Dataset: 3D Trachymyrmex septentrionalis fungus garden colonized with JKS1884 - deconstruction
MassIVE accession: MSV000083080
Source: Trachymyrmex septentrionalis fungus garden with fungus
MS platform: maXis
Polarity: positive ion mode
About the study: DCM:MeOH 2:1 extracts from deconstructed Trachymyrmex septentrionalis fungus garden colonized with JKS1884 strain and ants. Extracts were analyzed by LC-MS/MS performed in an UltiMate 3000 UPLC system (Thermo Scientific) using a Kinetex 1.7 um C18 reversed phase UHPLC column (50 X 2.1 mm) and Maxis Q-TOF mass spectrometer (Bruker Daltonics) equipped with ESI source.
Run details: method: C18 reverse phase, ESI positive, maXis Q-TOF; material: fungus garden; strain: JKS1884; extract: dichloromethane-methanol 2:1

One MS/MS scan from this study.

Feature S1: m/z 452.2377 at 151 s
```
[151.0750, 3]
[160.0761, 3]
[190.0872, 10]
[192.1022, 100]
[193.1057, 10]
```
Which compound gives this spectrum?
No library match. Candidate ion formulas, none certain: C22H34N3O7+ (96% of fragment height).
